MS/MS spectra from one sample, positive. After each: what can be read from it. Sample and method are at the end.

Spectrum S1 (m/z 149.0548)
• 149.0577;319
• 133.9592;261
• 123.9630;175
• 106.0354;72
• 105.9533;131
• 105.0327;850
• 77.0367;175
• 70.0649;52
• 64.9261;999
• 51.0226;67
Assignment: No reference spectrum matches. No confident formula. Small ions: 70.0649 C4H8N+. Retention time: 12.3 min.

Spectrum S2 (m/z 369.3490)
• 369.3479;999 [precursor]
• 367.2045;89
• 367.1379;322
• 366.1367;444
• 287.2708;82 [C21H35+]
• 244.2099;94
• 233.2246;79 [C17H29+]
• 217.1913;92
• 215.1774;111 [C16H23+]
• 189.1635;84
• 187.1449;75
• 175.1458;228 [C13H19+]
• 165.1623;103 [C12H21+]
• 162.1349;81
• 161.1311;449 [C12H17+]
• 149.1313;155 [C11H17+]
• 148.1185;90
• 147.1153;523 [C11H15+]
• 145.0999;87 [C11H13+]
• 135.1149;305 [C10H15+]
• 133.1003;134 [C10H13+]
• 124.1187;75
• 119.0845;138 [C9H11+]
• 111.1160;123 [C8H15+]
• 109.1002;268 [C8H13+]
• 107.0850;138 [C8H11+]
• 105.0679;233 [C8H9+]
• 97.0993;155 [C7H13+]
• 95.0845;287 [C7H11+]
• 91.0524;163 [C7H7+]
• 83.0839;79 [C6H11+]
• 81.0689;309 [C6H9+]
• 69.0688;155 [C5H9+]
• 67.0525;111
• 57.0691;131 [C4H9+]
• 55.0535;149 [C4H7+]
Assignment: Ion C27H45+, likely [M+H-H2O]+ of C27H46O; structure open. This scan alone may not settle the call. Confidence 0.85. Retention time: 12.3 min.
Chance of each structure: Cholesterol, CC(C)CCCC(C)C1CCC2C3CC=C4CC(O)CCC4(C)C3CCC12C as [M+H-H2O]+: 22%; 5-beta-cholestan-3-beta,6-beta-diol, CC(C)CCCC(C)C1CCC2C3CC(O)C4CC(O)CCC4(C)C3CCC12C as [M+H-2H2O]+: 11%; CCCCCCC(C)C1CCC2C3CC=C4CC(O)CCC4(C)C3CCC12C as [M+H-H2O]+: 11%; 5beta-cholestane-3alpha,7alpha-diol, CC(C)CCCC(C)C1CCC2C3C(O)CC4CC(O)CCC4(C)C3CCC12C as [M+H-2H2O]+: 6%; 5alpha-Hydroxycholesterol, CC(C)CCCC(C)C1CCC2C3CCC4(O)CC(O)CCC4(C)C3CCC12C as [M+H-2H2O]+: 5%; other: 45%

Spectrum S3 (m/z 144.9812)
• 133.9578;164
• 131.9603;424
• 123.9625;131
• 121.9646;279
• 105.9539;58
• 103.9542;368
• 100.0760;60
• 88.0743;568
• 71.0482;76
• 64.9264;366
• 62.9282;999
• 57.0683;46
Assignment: Likely inorganic or metal-containing ion. Confidence 0.80. Retention time: 12.4 min.

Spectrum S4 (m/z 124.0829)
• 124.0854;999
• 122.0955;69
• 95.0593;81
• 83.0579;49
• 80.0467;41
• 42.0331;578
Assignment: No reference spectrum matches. No confident formula. Small ions: 42.0331 C2H4N+. Retention time: 12.7 min.

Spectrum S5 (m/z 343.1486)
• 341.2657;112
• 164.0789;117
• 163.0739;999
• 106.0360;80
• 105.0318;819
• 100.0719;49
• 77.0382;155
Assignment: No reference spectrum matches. Candidate ion formulas, none certain: C18H24NaO5+ (76% of fragment height). Small ions: 77.0382 C6H5+. Retention time: 13.0 min.

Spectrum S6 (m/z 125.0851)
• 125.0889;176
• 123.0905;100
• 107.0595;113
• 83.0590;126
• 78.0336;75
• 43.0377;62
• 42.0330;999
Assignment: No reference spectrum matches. No confident formula. Retention time: 13.0 min.

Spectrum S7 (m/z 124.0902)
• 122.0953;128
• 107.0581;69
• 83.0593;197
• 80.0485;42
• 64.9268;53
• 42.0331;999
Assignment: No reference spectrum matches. No confident formula. Retention time: 13.1 min.

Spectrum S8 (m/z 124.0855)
• 124.0854;999 [precursor]
• 122.0958;77
• 83.0592;141 [C4H7N2+]
• 62.9280;29
• 43.0360;30
• 42.0331;708 [C2H4N+]
Assignment: Ion C6H10N3+, likely [M+H]+ of C6H9N3; structure open. Confidence 0.83. Retention time: 13.2 min.
Chance of each structure for C6H9N3 [M+H]+: 2,4,6-trimethyl-1,3,5-triazine, Cc1nc(C)nc(C)n1: 18%; other: 82%

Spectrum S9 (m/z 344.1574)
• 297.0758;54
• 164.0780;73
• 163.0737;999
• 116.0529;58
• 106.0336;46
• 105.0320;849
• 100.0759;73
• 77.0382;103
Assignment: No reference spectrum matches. Candidate ion formulas, none certain: C18H22N3O4+ (72% of fragment height). If right, neutral C18H21N3O4, [M+H]+. Under C18H22N3O4+: fragment formulas: 163.0737 C10H11O2+, 105.0320 C7H5O+, 77.0382 C6H5+. Retention time: 13.4 min.

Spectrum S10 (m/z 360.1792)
• 164.0769;103
• 163.0736;999 [C10H11O2+]
• 106.0351;51
• 105.0321;826 [C7H5O+]
• 77.0379;89 [C6H5+]
• 46.0647;43
Assignment: [M+NH4]+ of C20H22O5; probably Di(propylene glycol) dibenzoate, CC(COCC(C)OC(=O)c1ccccc1)OC(=O)c1ccccc1 or a near isomer. Confidence 0.83. Retention time: 13.5 min.
Chance of each structure for C20H22O5 [M+NH4]+: Di(propylene glycol) dibenzoate, CC(COCC(C)OC(=O)c1ccccc1)OC(=O)c1ccccc1: 31%; 2-(2-benzoyloxypropoxy)propyl benzoate, CC(COC(=O)c1ccccc1)OCC(C)OC(=O)c1ccccc1: 14%; 2-(1-benzoyloxypropan-2-yloxy)propyl benzoate, CC(COC(=O)c1ccccc1)OC(C)COC(=O)c1ccccc1: 6%; 3-(3-benzoyloxypropoxy)propyl benzoate, O=C(OCCCOCCCOC(=O)c1ccccc1)c1ccccc1: 4%; other: 45%

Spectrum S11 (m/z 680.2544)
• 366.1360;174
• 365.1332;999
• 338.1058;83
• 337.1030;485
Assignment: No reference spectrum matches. Candidate ion formulas, none certain: C38H38N3O9+ (97% of fragment height). Retention time: 13.6 min.

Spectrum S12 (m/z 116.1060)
• 60.0434;999 [C2H6NO+]
• 58.0634;49
• 57.0692;189 [C4H9+]
• 43.0173;148 [C2H3O+]
Assignment: Ion formula probably C6H14NO+. Confidence 0.79. Retention time: 13.7 min.
Chance of each structure for C6H13NO [M+H]+: N-(2-Methylpropyl)acetamide, CC(=O)NCC(C)C: 11%; other: 89%

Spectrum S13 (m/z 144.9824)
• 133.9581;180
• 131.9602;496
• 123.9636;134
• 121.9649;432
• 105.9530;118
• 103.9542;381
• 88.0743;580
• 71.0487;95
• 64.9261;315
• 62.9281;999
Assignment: Likely inorganic or metal-containing ion. Confidence 0.80. Retention time: 13.9 min.

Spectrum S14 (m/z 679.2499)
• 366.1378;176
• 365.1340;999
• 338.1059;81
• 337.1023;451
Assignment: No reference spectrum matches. Candidate ion formulas, none certain: C28H43N2O17+ (100% of fragment height). Retention time: 13.9 min.

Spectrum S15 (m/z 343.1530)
• 341.2617;73
• 164.0779;53
• 163.0735;900 [C10H11O2+]
• 106.0366;55
• 105.0324;999 [C7H5O+]
• 77.0380;169 [C6H5+]
Assignment: [M+H]+ of C20H22O5; probably Di(propylene glycol) dibenzoate, CC(COCC(C)OC(=O)c1ccccc1)OC(=O)c1ccccc1 or a near isomer. Class: Benzene and substituted derivatives. Confidence 0.83. Retention time: 14.0 min.
Chance of each structure for C20H22O5 [M+H]+: Di(propylene glycol) dibenzoate, CC(COCC(C)OC(=O)c1ccccc1)OC(=O)c1ccccc1: 30%; 2-(2-benzoyloxypropoxy)propyl benzoate, CC(COC(=O)c1ccccc1)OCC(C)OC(=O)c1ccccc1: 11%; 3-(3-benzoyloxypropoxy)propyl benzoate, O=C(OCCCOCCCOC(=O)c1ccccc1)c1ccccc1: 10%; 2-(1-benzoyloxypropan-2-yloxy)propyl benzoate, CC(COC(=O)c1ccccc1)OC(C)COC(=O)c1ccccc1: 9%; other: 40%

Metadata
Acquired on: impact II
Preparation in this study: 10 mg tissue extracted with acetonitrile:methanol:water 2:2:1, dried, resuspended in acetonitrile-water 1:1; RP C18 UHPLC (BEH C18) on Bruker Impact II QTOF, positive mode.
Run type: pooled QC
Data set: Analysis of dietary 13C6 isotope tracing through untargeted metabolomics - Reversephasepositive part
Tags: Kidney
